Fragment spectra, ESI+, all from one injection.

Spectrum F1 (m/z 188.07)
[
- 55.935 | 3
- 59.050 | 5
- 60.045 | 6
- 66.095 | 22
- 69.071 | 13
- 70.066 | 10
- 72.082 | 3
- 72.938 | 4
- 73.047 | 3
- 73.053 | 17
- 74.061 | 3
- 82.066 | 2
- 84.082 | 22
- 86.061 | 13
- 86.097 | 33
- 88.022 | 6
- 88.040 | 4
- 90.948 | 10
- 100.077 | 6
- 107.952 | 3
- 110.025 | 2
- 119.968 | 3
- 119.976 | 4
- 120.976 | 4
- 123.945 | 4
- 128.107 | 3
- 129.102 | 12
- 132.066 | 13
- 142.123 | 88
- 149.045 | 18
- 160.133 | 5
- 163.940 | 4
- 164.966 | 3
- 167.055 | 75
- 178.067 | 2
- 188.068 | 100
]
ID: No confident formula. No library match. RT = 31 s

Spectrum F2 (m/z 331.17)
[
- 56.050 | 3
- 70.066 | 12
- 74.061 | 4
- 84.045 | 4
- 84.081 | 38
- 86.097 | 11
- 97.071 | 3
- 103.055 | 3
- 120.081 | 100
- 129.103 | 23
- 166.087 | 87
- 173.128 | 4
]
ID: The ion at 166.087 would be the monomer if this is a proton-bound dimer. No confident formula. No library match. RT = 32 s

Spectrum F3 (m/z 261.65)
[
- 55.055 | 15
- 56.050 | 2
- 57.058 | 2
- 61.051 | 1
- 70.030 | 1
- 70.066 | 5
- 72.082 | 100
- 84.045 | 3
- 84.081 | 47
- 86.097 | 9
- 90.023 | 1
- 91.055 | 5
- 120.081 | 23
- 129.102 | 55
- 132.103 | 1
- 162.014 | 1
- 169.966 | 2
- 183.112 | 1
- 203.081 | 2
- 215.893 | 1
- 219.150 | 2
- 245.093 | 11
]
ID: No confident formula. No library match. RT = 84 s

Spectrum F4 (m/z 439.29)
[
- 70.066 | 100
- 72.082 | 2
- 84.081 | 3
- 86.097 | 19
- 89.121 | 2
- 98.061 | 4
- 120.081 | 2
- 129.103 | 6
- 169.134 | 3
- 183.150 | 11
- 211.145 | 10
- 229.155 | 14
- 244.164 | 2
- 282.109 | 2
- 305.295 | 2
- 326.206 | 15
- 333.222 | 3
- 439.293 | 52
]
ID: No confident formula. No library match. RT = 140 s

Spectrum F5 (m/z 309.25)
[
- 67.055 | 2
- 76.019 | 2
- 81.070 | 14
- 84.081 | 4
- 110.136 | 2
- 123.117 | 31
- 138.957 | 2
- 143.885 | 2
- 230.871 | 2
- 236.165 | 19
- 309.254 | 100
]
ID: No confident formula. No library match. RT = 169 s

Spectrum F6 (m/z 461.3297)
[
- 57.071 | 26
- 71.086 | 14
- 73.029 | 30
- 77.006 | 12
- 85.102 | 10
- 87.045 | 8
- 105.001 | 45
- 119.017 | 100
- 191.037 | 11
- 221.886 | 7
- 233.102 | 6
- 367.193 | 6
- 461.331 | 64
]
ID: No confident formula. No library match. RT = 394 s

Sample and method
Acquired on: Q Exactive Plus
Preparation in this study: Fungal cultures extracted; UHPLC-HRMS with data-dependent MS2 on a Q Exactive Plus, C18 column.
Run details: method: UHPLC-HRMS ddMS2 C18 Q Exactive Plus; run type: medium control
Title: environmental fungi dataset 01
